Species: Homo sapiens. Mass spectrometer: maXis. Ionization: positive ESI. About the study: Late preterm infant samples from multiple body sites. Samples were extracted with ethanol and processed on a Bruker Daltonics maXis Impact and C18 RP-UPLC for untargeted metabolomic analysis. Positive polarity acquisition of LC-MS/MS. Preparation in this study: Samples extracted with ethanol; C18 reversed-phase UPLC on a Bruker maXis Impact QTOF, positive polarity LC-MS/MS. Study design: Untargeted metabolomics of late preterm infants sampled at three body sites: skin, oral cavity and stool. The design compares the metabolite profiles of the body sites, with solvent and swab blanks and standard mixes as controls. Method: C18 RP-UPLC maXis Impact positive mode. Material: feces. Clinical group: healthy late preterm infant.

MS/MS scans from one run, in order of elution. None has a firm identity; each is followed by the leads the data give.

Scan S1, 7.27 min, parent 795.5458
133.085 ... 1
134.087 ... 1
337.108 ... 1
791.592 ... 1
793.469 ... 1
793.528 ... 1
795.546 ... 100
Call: Best ion formula, uncertain: C39H80NaO14+. Another ion of the same compound would help confirm this.

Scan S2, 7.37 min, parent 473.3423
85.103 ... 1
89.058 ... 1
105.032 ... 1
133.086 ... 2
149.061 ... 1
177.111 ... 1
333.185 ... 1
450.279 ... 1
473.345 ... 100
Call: Ion C24H50NaO7+, likely [M+Na]+ of C24H50O7; structure open. A better scan would help confirm this. Confidence 0.77.
Chance of each structure for C24H50O7 [M+Na]+: Hexaethylene glycol monododecyl ether, CCCCCCCCCCCCOCCOCCOCCOCCOCCOCCO, p=33% | something else, p=67%
Peaks: 473.345 C24H50NaO7+ precursor | 333.185 C14H30NaO7+ | 149.061 C9H9O2+

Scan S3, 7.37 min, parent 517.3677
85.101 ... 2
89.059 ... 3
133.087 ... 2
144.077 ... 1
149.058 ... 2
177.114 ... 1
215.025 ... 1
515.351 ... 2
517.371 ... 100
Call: Ion C26H54NaO8+, likely [M+Na]+ of C26H54O8; structure open. Likely class: Organooxygen compounds. Another ion of the same compound would help confirm this. Confidence 0.84.
Peaks: 517.371 C26H54NaO8+ precursor | 177.114 C8H17O4+ | 133.087 C6H13O3+ | 89.059 C4H9O2+ | 85.101 C6H13+

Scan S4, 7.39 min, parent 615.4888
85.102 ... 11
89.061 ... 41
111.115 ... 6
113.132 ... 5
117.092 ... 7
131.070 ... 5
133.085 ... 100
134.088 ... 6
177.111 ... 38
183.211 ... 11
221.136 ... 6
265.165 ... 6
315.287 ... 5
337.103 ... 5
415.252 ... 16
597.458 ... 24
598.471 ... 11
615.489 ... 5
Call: Fragments with one fitting formula: 113.132 C8H17+, 111.115 C8H15+, 89.061 C4H9O2+, 85.102 C6H13+.

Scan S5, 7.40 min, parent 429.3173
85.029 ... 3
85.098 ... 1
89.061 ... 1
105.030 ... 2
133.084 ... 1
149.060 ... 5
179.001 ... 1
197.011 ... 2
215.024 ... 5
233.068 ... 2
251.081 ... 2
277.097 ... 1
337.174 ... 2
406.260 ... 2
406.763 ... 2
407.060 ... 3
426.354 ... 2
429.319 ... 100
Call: Fragments with one fitting formula: 89.061 C4H9O2+, 85.029 C4H5O2+.

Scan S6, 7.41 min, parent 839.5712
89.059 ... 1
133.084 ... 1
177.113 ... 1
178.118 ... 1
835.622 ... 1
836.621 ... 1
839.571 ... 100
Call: Best ion formula, uncertain: C41H84NaO15+. A better scan would help confirm this.

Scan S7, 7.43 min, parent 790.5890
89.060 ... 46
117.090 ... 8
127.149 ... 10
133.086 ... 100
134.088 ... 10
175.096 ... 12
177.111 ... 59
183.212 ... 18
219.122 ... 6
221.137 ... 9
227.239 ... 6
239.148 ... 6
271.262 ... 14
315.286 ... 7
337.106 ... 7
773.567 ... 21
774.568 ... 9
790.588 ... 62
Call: Ion C39H84NO14+, likely [M+NH4]+ of C39H80O14; structure open. Likely class: Organooxygen compounds. Confidence 0.89.
Chance of each structure for C39H80O14 [M+NH4]+: CCCCCCCCCCCCCOCCOCCOCCOCCOCCOCCOCCOCCOCCOCCOCCOCCOCCO, p=37% | CC(C)CCCCCCCCCCOCCOCCOCCOCCOCCOCCOCCOCCOCCOCCOCCOCCOCCO, p=6% | something else, p=57%
Peaks: 790.588 C39H84NO14+ precursor | 773.567 C39H81O14+ (NH3 lost) | 271.262 C17H35O2+ | 239.148 C10H23O6+ | 227.239 C15H31O+ | 221.137 C10H21O5+ | 219.122 C10H19O5+ | 183.212 C13H27+ | 177.111 C8H17O4+ | 175.096 C8H15O4+ | 133.086 C6H13O3+ | 127.149 C9H19+ | 117.090 C6H13O2+ | 89.060 C4H9O2+

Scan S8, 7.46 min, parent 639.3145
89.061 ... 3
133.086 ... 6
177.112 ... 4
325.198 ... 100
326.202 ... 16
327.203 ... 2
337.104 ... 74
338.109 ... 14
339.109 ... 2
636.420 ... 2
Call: Tentative formulas, best first: C36H47O10+ 0.11.
